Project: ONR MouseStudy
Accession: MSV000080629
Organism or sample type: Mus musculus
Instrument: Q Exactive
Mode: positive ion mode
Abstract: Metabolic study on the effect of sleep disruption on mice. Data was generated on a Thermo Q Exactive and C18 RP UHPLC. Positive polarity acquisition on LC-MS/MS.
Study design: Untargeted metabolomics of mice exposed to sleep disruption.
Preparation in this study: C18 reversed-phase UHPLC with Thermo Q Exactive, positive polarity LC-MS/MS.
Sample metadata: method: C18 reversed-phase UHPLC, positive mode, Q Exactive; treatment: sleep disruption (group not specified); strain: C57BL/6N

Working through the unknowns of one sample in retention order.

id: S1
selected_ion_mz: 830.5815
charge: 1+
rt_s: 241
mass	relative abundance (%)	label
424.307	8	C24H42NO5+
408.283	20
407.280	91	C24H39O5+
390.272	17
389.269	84	C24H37O4+
372.262	18
371.258	80	C24H35O3+
354.251	26
353.248	100	C24H33O2+
336.240	5
335.237	23	C24H31O+
325.252	10	C23H33O+
317.226	8	C24H29+
307.242	9	C23H31+
271.169	12	C18H23O2+
253.159	6	C18H21O+
245.154	9	C16H21O2+
243.138	9	C16H19O2+
231.174	5	C16H23O+
227.143	5	C16H19O+
213.164	7	C16H21+
-> [2M+NH4]+ of C24H38O5; probably 7-Ketodeoxycholic acid, CC(CCC(=O)O)C1CCC2C3C(=O)CC4CC(O)CCC4(C)C3CC(O)C12C or a near isomer. Class: Steroids and steroid derivatives. Another ion of the same compound would help confirm this. Estimated probability 0.80.

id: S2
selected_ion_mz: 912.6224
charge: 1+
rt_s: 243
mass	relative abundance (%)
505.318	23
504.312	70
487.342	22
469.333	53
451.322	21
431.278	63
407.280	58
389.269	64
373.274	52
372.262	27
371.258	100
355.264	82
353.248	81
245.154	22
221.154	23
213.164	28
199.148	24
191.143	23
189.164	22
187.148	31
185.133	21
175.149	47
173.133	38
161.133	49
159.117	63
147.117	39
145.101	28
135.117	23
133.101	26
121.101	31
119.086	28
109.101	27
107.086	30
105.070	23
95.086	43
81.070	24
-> Small ions: 173.133 C13H17+, 161.133 C12H17+, 159.117 C12H15+, 147.117 C11H15+, 145.101 C11H13+, 135.117 C10H15+, 133.101 C10H13+, 121.101 C9H13+, 119.086 C9H11+, 109.101 C8H13+, 107.086 C8H11+, 105.070 C8H9+, 95.086 C7H11+, 81.070 C6H9+.

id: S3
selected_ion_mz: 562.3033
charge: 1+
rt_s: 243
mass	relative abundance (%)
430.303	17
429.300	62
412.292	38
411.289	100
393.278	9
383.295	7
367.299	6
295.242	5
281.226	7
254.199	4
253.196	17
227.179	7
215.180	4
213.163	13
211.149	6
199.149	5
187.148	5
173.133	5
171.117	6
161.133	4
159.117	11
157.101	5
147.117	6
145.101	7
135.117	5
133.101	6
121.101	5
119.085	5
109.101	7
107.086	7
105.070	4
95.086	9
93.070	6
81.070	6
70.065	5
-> The ion is C27H48NO9S+.

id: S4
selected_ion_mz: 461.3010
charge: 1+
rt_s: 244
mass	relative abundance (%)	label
461.300	29	C26H41N2O5+ precursor
444.334	16
443.284	14
433.306	8	C25H41N2O4+
405.239	20	C22H33N2O5+
394.242	14
393.238	60	C21H33N2O5+
375.228	24	C21H31N2O4+
365.246	8
338.178	13
337.176	100	C17H25N2O5+
319.164	8	C17H23N2O4+
291.169	7	C16H23N2O3+
275.146	12
274.144	86	C16H20NO3+
255.171	11	C13H23N2O3+
208.097	16	C11H14NO3+
183.186	9	C11H23N2+
173.132	8	C13H17+
166.159	7	C11H20N+
161.133	8	C12H17+
159.118	9	C12H15+
147.116	8	C11H15+
145.101	8	C11H13+
135.117	8	C10H15+
133.101	7	C10H13+
133.065	16	C9H9O+
130.086	49	C6H12NO2+
128.071	11	C6H10NO2+
119.086	14	C9H11+
109.101	12	C8H13+
107.086	13	C8H11+
95.086	20	C7H11+
84.081	100	C5H10N+
81.070	14	C6H9+
69.070	27	C5H9+
-> Ion C26H41N2O5+, likely [M+H]+ of C26H40N2O5; structure open. Estimated probability 0.88.

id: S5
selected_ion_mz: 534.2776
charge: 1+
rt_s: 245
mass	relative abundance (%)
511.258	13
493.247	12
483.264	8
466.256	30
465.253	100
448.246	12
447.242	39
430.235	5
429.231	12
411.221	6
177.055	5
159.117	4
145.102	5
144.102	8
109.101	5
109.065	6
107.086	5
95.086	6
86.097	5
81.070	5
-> Small ions: 107.086 C8H11+, 95.086 C7H11+. Tentative formulas, best first: C31H40N3O3S+ 0.09.

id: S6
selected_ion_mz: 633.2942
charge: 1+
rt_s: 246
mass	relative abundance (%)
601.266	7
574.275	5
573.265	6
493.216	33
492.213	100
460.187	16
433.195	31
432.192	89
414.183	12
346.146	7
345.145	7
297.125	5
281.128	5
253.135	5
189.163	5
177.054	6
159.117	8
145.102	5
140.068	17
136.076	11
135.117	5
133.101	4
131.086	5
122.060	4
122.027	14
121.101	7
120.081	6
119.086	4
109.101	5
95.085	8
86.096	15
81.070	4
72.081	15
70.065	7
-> Small ions: 159.117 C12H15+, 145.102 C11H13+, 121.101 C9H13+, 120.081 C8H10N+, 109.101 C8H13+, 95.085 C7H11+, 86.096 C5H12N+, 72.081 C4H10N+, 70.065 C4H8N+.

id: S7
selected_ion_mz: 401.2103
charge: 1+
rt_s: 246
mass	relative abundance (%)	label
401.210	6	C19H33N2O5S+ precursor
383.199	4	C19H31N2O4S+
315.173	4	C15H27N2O3S+
309.170	22
308.167	100	C17H26NO2S+
299.030	5
281.176	10
280.173	53	C16H26NOS+
262.180	13	C16H24NO2+
246.185	5	C16H24NO+
240.196	5	C14H26NO2+
239.146	9	C14H23OS+
223.189	14
223.169	9	C14H23O2+
222.185	93	C14H24NO+
179.049	20
162.022	16	C5H8NO3S+
155.143	17	C10H19O+
154.032	9	C7H8NOS+
145.061	18	C5H9N2O3+
144.011	4	C5H6NO2S+
139.021	9	C7H7OS+
130.050	4	C5H8NO3+
116.017	8	C4H6NOS+
95.086	7	C7H11+
85.101	4	C6H13+
81.070	7	C6H9+
76.022	9	C2H6NS+
71.086	7	C5H11+
70.029	4	C3H4NO+
57.070	5	C4H9+
-> Ion C19H33N2O5S+, likely [M+H]+ of C19H32N2O5S; structure open. Class: Carboxylic acids and derivatives. Estimated probability 0.80.

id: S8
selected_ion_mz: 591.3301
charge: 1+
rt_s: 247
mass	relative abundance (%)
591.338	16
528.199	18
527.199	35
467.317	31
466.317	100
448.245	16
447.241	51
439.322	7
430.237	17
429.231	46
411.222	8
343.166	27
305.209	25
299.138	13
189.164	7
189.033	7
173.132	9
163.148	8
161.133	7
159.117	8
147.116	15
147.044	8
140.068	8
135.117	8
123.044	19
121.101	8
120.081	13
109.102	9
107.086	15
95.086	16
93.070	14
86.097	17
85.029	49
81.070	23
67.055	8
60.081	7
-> Small ions: 173.132 C13H17+, 163.148 C12H19+, 161.133 C12H17+, 159.117 C12H15+, 147.116 C11H15+, 135.117 C10H15+, 123.044 C7H7O2+, 121.101 C9H13+, 120.081 C8H10N+, 109.102 C8H13+, 107.086 C8H11+, 95.086 C7H11+, 93.070 C7H9+, 86.097 C5H12N+, 85.029 C4H5O2+, 81.070 C6H9+, 67.055 C5H7+, 60.081 C3H10N+.

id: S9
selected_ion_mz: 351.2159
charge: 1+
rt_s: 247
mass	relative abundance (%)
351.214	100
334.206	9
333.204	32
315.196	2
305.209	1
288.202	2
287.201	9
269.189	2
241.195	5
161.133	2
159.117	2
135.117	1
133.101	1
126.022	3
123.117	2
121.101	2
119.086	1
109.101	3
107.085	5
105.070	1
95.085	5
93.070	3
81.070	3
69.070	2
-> Ion C20H31O5+, likely [M+H]+ of C20H30O5; structure open.

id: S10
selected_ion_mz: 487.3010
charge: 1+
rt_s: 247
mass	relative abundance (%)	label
469.293	35	C27H42NaO5+
425.305	20	C26H42NaO3+
423.289	40	C26H40NaO3+
405.278	27
245.154	48	C16H21O2+
233.154	42	C15H21O2+
231.138	28	C15H19O2+
219.138	21	C14H19O2+
205.123	18	C13H17O2+
201.164	39	C15H21+
199.148	75	C15H19+
191.143	18	C13H19O+
189.164	25	C14H21+
187.148	100	C14H19+
185.133	51	C14H17+
175.148	31	C13H19+
173.133	76	C13H17+
171.117	51	C13H15+
163.148	22	C12H19+
161.133	96	C12H17+
159.117	75	C12H15+
157.101	44	C12H13+
149.133	24	C11H17+
147.117	54	C11H15+
145.101	65	C11H13+
135.117	22	C10H15+
133.101	50	C10H13+
131.086	26	C10H11+
121.101	34	C9H13+
119.086	60	C9H11+
109.101	32	C8H13+
107.086	46	C8H11+
105.070	29	C8H9+
95.086	50	C7H11+
93.070	21	C7H9+
81.070	29	C6H9+
-> Ion C27H44NaO6+, likely [M+Na]+ of C27H44O6; structure open. Another ion of the same compound would help confirm this. Estimated probability 0.71.

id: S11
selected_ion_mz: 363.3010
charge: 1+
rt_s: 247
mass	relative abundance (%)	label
363.301	84	C22H39N2O2+ precursor
347.275	12
346.274	48	C22H36NO2+
345.204	8
328.263	11	C22H34NO+
257.189	23
229.195	10	C17H25+
207.077	32
189.112	11
167.071	25
161.132	8	C12H17+
159.117	13	C12H15+
149.023	15
147.117	9	C11H15+
145.101	11	C11H13+
135.117	13	C10H15+
133.101	14	C10H13+
131.086	12	C10H11+
125.096	9	C8H13O+
121.101	14	C9H13+
119.085	14	C9H11+
109.101	13	C8H13+
107.086	17	C8H11+
105.070	11	C8H9+
98.060	11	C5H8NO+
97.101	10	C7H13+
95.086	25	C7H11+
93.070	17	C7H9+
83.086	6	C6H11+
81.070	23	C6H9+
79.055	12	C6H7+
72.081	100	C4H10N+
70.066	56	C4H8N+
69.070	14	C5H9+
67.055	20	C5H7+
57.070	20	C4H9+
-> Best ion formula, uncertain: C22H39N2O2+. Estimated probability 0.76.

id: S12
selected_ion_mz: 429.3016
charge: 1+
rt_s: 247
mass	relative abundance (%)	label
429.302	23	C27H41O4+ precursor
412.293	12
411.290	44	C27H39O3+
393.277	12	C27H37O2+
327.116	100
274.053	38
271.205	21	C19H27O+
256.042	21
253.195	25	C19H25+
228.048	99
213.164	20	C16H21+
201.164	15	C15H21+
199.148	23	C15H19+
187.148	26	C14H19+
185.133	18	C14H17+
175.148	13	C13H19+
173.133	22	C13H17+
171.117	18	C13H15+
161.133	22	C12H17+
159.117	38	C12H15+
157.101	20	C12H13+
147.117	29	C11H15+
145.101	35	C11H13+
143.086	12	C11H11+
135.117	19	C10H15+
133.101	30	C10H13+
131.086	17	C10H11+
121.101	26	C9H13+
119.086	22	C9H11+
109.101	26	C8H13+
107.086	46	C8H11+
105.070	23	C8H9+
95.086	39	C7H11+
93.070	22	C7H9+
81.070	29	C6H9+
72.081	12
-> The ion is C27H41O4+. Estimated probability 0.97.

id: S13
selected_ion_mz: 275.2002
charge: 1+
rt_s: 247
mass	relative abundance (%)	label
275.200	72	C18H27O2+ precursor
259.173	100
257.190	9	C18H25O+
232.206	9
229.198	11
199.170	20	C12H23O2+
181.159	51	C12H21O+
163.148	69	C12H19+
159.117	13	C12H15+
149.096	9	C10H13O+
147.117	14	C11H15+
145.101	11	C11H13+
135.117	10	C10H15+
133.101	28	C10H13+
131.086	15	C10H11+
125.096	9	C8H13O+
121.101	23	C9H13+
119.086	26	C9H11+
117.070	10	C9H9+
111.080	10	C7H11O+
109.101	14	C8H13+
107.086	23	C8H11+
107.049	12	C7H7O+
105.070	25	C8H9+
97.101	23	C7H13+
97.065	14	C6H9O+
95.086	28	C7H11+
93.070	25	C7H9+
91.054	23	C7H7+
83.086	28	C6H11+
81.070	34	C6H9+
69.070	20	C5H9+
67.055	16	C5H7+
61.011	21
57.070	12	C4H9+
55.055	10	C4H7+
-> The ion is C18H27O2+. Estimated probability 1.00.

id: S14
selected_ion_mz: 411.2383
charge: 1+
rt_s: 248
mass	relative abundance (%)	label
411.237	100	C22H35O7+ precursor
393.283	15
351.217	13	C20H31O5+
294.244	13
253.197	11
211.149	10	C16H19+
199.149	13	C15H19+
189.165	10	C14H21+
187.150	14
185.134	13	C14H17+
173.133	20	C13H17+
171.117	11	C13H15+
163.149	11	C12H19+
161.133	17	C12H17+
159.117	27	C12H15+
157.101	19	C12H13+
149.133	18	C11H17+
147.117	17	C11H15+
145.102	21	C11H13+
135.117	21	C10H15+
133.101	21	C10H13+
131.086	10	C10H11+
123.117	12	C9H15+
121.101	23	C9H13+
119.086	18	C9H11+
118.087	11
109.101	25	C8H13+
107.085	24	C8H11+
105.070	17	C8H9+
95.086	36	C7H11+
93.070	25	C7H9+
81.070	32	C6H9+
72.081	13
69.070	12	C5H9+
67.055	18	C5H7+
55.055	11	C4H7+
-> Best ion formula, uncertain: C22H35O7+. Estimated probability 0.53.

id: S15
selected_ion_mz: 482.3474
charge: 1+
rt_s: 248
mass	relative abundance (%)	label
446.308	10
430.303	30
429.300	100	C27H41O4+
428.295	18	C27H40O4+•
412.292	11
411.288	35	C27H39O3+
393.278	10	C27H37O2+
337.252	10	C24H33O+
271.205	12
253.194	13	C19H25+
225.164	11	C17H21+
213.164	11	C16H21+
201.164	12	C15H21+
199.148	12	C15H19+
187.148	12	C14H19+
185.132	13	C14H17+
175.148	14	C13H19+
173.132	18	C13H17+
171.117	11	C13H15+
162.113	15	C7H16NO3+
161.133	22	C12H17+
159.117	27	C12H15+
147.117	26	C11H15+
145.101	20	C11H13+
135.117	15	C10H15+
133.101	21	C10H13+
121.101	22	C9H13+
119.086	18	C9H11+
109.101	16	C8H13+
107.086	26	C8H11+
105.070	12	C8H9+
95.086	19	C7H11+
93.070	13	C7H9+
92.053	21
81.070	21	C6H9+
75.027	77
-> Ion C27H48NO6+, likely [M+NH4]+ of C27H44O6; structure open. Class: Steroids and steroid derivatives. A better scan would help confirm this. Estimated probability 0.84.

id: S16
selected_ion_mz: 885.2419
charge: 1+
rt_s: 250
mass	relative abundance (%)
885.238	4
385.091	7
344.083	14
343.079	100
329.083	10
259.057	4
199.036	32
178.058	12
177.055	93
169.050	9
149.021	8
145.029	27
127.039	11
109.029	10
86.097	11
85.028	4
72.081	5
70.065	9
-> Small ions: 86.097 C5H12N+, 70.065 C4H8N+.
